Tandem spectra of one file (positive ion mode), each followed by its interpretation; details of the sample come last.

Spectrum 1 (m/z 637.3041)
m/z = 83.0485, height = 6, label = C5H7O+; m/z = 147.1160, height = 22, label = C11H15+; m/z = 148.1196, height = 2; m/z = 161.1320, height = 2; m/z = 163.0150, height = 4, label = C5H8O4P+; m/z = 189.1634, height = 3; m/z = 227.0461, height = 3; m/z = 239.0462, height = 13, label = C11H12O4P+; m/z = 260.9921, height = 4, label = C5H11O8P2+; m/z = 283.1085, height = 2; m/z = 295.1088, height = 5, label = C15H20O4P+; m/z = 337.0230, height = 87, label = C11H15O8P2+; m/z = 338.0266, height = 10; m/z = 393.0858, height = 68, label = C15H23O8P2+; m/z = 394.0892, height = 10; m/z = 469.1173, height = 13, label = C21H27O8P2+; m/z = 470.1210, height = 3; m/z = 525.1796, height = 28, label = C25H35O8P2+; m/z = 526.1833, height = 7; m/z = 581.2429, height = 34, label = C29H43O8P2+; m/z = 582.2465, height = 10; m/z = 637.3046, height = 100, label = C33H51O8P2+ precursor
Assignment: Ion formula probably C33H51O8P2+. (p = 0.58). RT 15.7 min.
Possible structures for C33H50O8P2 [M+H]+ (probability): CC(C)(C)c1ccc(OP2(=O)OCC3(CO2)COP(=O)(Oc2ccc(C(C)(C)C)cc2C(C)(C)C)OC3)c(C(C)(C)C)c1 47%; something else 53%

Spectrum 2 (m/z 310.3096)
m/z = 69.0690, height = 9, label = C5H9+; m/z = 79.0534, height = 4, label = C6H7+; m/z = 81.0688, height = 8, label = C6H9+; m/z = 83.0846, height = 18, label = C6H11+; m/z = 86.0591, height = 4, label = C4H8NO+; m/z = 93.0694, height = 6, label = C7H9+; m/z = 95.0847, height = 9, label = C7H11+; m/z = 97.0644, height = 6, label = C6H9O+; m/z = 97.1006, height = 17, label = C7H13+; m/z = 100.0750, height = 7, label = C5H10NO+; m/z = 107.0857, height = 6, label = C8H11+; m/z = 109.1004, height = 6, label = C8H13+; m/z = 111.0796, height = 5, label = C7H11O+; m/z = 111.1160, height = 7, label = C8H15+; m/z = 114.0911, height = 7, label = C6H12NO+; m/z = 121.1006, height = 6, label = C9H13+; m/z = 125.0960, height = 4, label = C8H13O+; m/z = 135.1165, height = 7, label = C10H15+; m/z = 149.1317, height = 6, label = C11H17+; m/z = 275.2726, height = 9, label = C20H35+; m/z = 293.2832, height = 17, label = C20H37O+; m/z = 310.3095, height = 100, label = C20H40NO+ precursor
Assignment: C20H40NO+; most likely C20H39NO as [M+H]+. No structure assigned. (p = 0.81). RT 16.4 min.

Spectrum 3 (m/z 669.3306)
m/z = 83.0487, height = 11, label = C5H7O+; m/z = 115.0864, height = 10; m/z = 116.0694, height = 3; m/z = 142.0266, height = 3; m/z = 147.1169, height = 5, label = C11H15+; m/z = 181.0256, height = 71, label = C5H10O5P+; m/z = 182.0301, height = 3; m/z = 227.0465, height = 6, label = C10H12O4P+; m/z = 245.0927, height = 17, label = C11H18O4P+; m/z = 283.1089, height = 9, label = C14H20O4P+; m/z = 301.1563, height = 27; m/z = 302.1590, height = 3; m/z = 313.1195, height = 19, label = C15H22O5P+; m/z = 314.1243, height = 3; m/z = 369.1823, height = 66, label = C19H30O5P+; m/z = 370.1855, height = 12; m/z = 501.1417, height = 3, label = C22H31O9P2+; m/z = 557.2072, height = 8, label = C26H39O9P2+; m/z = 558.2103, height = 3; m/z = 613.2701, height = 12, label = C30H47O9P2+; m/z = 614.2678, height = 4; m/z = 669.3310, height = 100, label = C34H55O9P2+ precursor
Assignment: Ion formula probably C34H55O9P2+. (p = 0.57). RT 16.1 min.

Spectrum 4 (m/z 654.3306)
m/z = 147.1161, height = 11, label = C11H15+; m/z = 239.0468, height = 6, label = C11H12O4P+; m/z = 337.0228, height = 27, label = C11H15O8P2+; m/z = 393.0862, height = 34, label = C15H23O8P2+; m/z = 469.1148, height = 5, label = C21H27O8P2+; m/z = 525.1784, height = 22, label = C25H35O8P2+; m/z = 581.2429, height = 43, label = C29H43O8P2+; m/z = 582.2478, height = 12; m/z = 637.3046, height = 100, label = C33H51O8P2+; m/z = 638.3072, height = 33; m/z = 639.3081, height = 10
Assignment: Tentatively CC(C)(C)c1ccc(OP2(=O)OCC3(CO2)COP(=O)(Oc2ccc(C(C)(C)C)cc2C(C)(C)C)OC3)c(C(C)(C)C)c1 (C33H50O8P2, [M+NH4]+). This scan alone may not settle the call. (p = 0.57). RT 15.7 min.
Possible structures for C33H50O8P2 [M+NH4]+ (probability): CC(C)(C)c1ccc(OP2(=O)OCC3(CO2)COP(=O)(Oc2ccc(C(C)(C)C)cc2C(C)(C)C)OC3)c(C(C)(C)C)c1 57%; something else 43%

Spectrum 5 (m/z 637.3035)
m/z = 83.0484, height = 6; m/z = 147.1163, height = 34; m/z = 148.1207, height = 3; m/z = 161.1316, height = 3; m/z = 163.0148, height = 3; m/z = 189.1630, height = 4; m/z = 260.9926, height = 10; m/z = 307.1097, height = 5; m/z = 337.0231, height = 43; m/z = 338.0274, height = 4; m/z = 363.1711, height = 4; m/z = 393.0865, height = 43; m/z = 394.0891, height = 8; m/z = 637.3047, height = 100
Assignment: By mass alone: 161.1316 C12H17+, 147.1163 C11H15+. RT 16.9 min.

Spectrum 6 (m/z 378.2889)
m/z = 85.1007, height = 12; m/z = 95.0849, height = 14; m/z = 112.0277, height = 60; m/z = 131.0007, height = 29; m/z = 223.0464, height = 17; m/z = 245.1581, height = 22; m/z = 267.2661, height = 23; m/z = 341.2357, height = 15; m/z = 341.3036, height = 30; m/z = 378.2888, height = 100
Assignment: By mass alone: 95.0849 C7H11+, 85.1007 C6H13+. RT 16.1 min.

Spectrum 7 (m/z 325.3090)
m/z = 69.0693, height = 100, label = C5H9+; m/z = 70.0728, height = 7; m/z = 257.2475, height = 13, label = C16H33O2+; m/z = 325.3097, height = 13, label = C21H41O2+ precursor
Assignment: C21H41O2+; most likely C21H40O2 as [M+H]+. No structure assigned. (p = 0.85). RT 17.4 min.
Possible structures for C21H40O2 [M+H]+ (probability): 3-Methyl-3-butenyl hexadecanoate, C=C(C)CCOC(=O)CCCCCCCCCCCCCCC 23%; 2-methylbut-1-enyl hexadecanoate, CCCCCCCCCCCCCCCC(=O)OC=C(C)CC 4%; something else 73%

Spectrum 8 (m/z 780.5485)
m/z = 81.0690, height = 4, label = C6H9+; m/z = 83.0848, height = 2, label = C6H11+; m/z = 95.0850, height = 6, label = C7H11+; m/z = 97.1011, height = 3, label = C7H13+; m/z = 109.1007, height = 3, label = C8H13+; m/z = 120.9655, height = 40; m/z = 121.1011, height = 3, label = C9H13+; m/z = 123.1160, height = 2, label = C9H15+; m/z = 135.1163, height = 5, label = C10H15+; m/z = 137.1318, height = 3, label = C10H17+; m/z = 149.1315, height = 2, label = C11H17+; m/z = 178.0236, height = 12, label = C3H10NNaO4P+; m/z = 279.2677, height = 2, label = C19H35O+; m/z = 427.2229, height = 3; m/z = 473.2618, height = 2, label = C22H43NaO7P+; m/z = 603.5346, height = 22, label = C39H71O4+; m/z = 604.5381, height = 8; m/z = 625.5169, height = 13; m/z = 626.5177, height = 4; m/z = 723.4911, height = 3, label = C39H73NaO8P+; m/z = 724.4945, height = 2; m/z = 780.5502, height = 100, label = C42H80NNaO8P+ precursor
Assignment: The ion is C42H80NNaO8P+. (p = 0.91). RT 17.4 min.

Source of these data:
Source: Burkholderia cenocepacia
MS platform: impact II
Genotype: hmgA mutant (pyomelanin-producing)
Method: positive mode, impact II
Medium: M9 minimal medium
Strain: K56-2
Extract: ethyl acetate
Project: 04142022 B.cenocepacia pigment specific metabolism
